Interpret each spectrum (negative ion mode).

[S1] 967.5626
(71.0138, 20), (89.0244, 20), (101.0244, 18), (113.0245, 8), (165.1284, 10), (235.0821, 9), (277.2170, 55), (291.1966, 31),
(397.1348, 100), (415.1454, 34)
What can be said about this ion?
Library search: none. No confident formula. Fragments with one fitting formula: 113.0245 C5H5O3-, 101.0244 C4H5O3-, 89.0244 C3H5O3-, 71.0138 C3H3O2-. Collision energy 27.5.

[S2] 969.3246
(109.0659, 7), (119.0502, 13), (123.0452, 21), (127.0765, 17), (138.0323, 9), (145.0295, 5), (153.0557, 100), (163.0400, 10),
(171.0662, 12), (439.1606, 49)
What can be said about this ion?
Best ion formula, uncertain: C44H57O24-. Confidence 0.51. Collision energy 27.5.
Peak assignments: m/z 109.0659 C7H9O- | m/z 119.0502 C8H7O- | m/z 123.0452 C7H7O2- | m/z 127.0765 C7H11O2- | m/z 145.0295 C9H5O2- | m/z 153.0557 C8H9O3- | m/z 163.0400 C9H7O3- | m/z 171.0662 C8H11O4-

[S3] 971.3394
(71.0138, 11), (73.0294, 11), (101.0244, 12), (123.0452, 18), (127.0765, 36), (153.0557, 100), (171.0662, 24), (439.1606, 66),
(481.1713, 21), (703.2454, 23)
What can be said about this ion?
[M-H]- of C44H60O24; a weak lead is CC(=O)OCC1OC(OC(CC(=O)OCc2ccc(OC3OC(CO)C(O)C(O)C3O)cc2)(CC(C)C)C(=O)OCc2ccc(OC3OC(CO)C(O)C(O)C3O)cc2)C(O)C(OC(C)=O)C1O or something close to it. Confidence 0.52. Collision energy 27.5.
Chance of each structure for C44H60O24 [M-H]-: CC(=O)OCC1OC(OC(CC(=O)OCc2ccc(OC3OC(CO)C(O)C(O)C3O)cc2)(CC(C)C)C(=O)OCc2ccc(OC3OC(CO)C(O)C(O)C3O)cc2)C(O)C(OC(C)=O)C1O (0.32) | CCC(C)C(CC(=O)OCc1ccc(OC2OC(CO)C(O)C(O)C2O)cc1)(OC1OC(COC(C)=O)C(O)C(OC(C)=O)C1O)C(=O)OCc1ccc(OC2OC(CO)C(O)C(O)C2O)cc1 (0.05) | not listed (0.63)
Peak assignments: m/z 71.0138 C3H3O2- | m/z 73.0294 C3H5O2- | m/z 101.0244 C4H5O3- | m/z 123.0452 C7H7O2- | m/z 127.0765 C7H11O2- | m/z 153.0557 C8H9O3- | m/z 171.0662 C8H11O4-

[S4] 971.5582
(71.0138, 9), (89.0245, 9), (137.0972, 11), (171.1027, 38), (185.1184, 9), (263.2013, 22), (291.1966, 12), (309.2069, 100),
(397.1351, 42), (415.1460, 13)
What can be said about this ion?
Best ion formula, uncertain: C50H83O18-. Collision energy 27.5.

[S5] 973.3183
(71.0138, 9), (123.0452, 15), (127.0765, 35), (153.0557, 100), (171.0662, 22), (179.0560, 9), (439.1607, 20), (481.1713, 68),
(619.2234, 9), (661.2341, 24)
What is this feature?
Likely formula C43H58O25 ([M-H]-, ion C43H57O25-). Confidence 0.85. Collision energy 27.5.
Peak assignments: m/z 71.0138 C3H3O2- | m/z 123.0452 C7H7O2- | m/z 127.0765 C7H11O2- | m/z 153.0557 C8H9O3- | m/z 171.0662 C8H11O4- | m/z 179.0560 C6H11O6-

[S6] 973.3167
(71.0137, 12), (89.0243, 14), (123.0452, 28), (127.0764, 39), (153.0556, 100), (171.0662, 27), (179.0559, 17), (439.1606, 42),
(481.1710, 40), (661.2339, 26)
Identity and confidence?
Likely formula C43H58O25 ([M-H]-, ion C43H57O25-). Likely class: Organooxygen compounds. Confidence 0.85. Collision energy 27.5.
Peak assignments: m/z 71.0137 C3H3O2- | m/z 89.0243 C3H5O3- | m/z 123.0452 C7H7O2- | m/z 127.0764 C7H11O2- | m/z 153.0556 C8H9O3- | m/z 171.0662 C8H11O4- | m/z 179.0559 C6H11O6-

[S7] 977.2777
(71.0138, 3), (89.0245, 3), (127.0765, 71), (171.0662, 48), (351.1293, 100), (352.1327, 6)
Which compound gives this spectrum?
Best ion formula, uncertain: C41H53O27-. Confidence 0.61. Collision energy 27.5.
Peak assignments: m/z 127.0765 C7H11O2- | m/z 171.0662 C8H11O4-

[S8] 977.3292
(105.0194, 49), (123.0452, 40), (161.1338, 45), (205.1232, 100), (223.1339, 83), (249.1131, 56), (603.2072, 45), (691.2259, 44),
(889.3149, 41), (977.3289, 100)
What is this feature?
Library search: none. No confident formula. Fragments with one fitting formula: 161.1338 C12H17-, 123.0452 C7H7O2-, 105.0194 C3H5O4-. Collision energy 27.5.

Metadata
Source given for the study: Bletilla striata
Acquired on: Q Exactive
Study: Reference metabolome of Bletilla striata, several tissues, redundant spectra removed
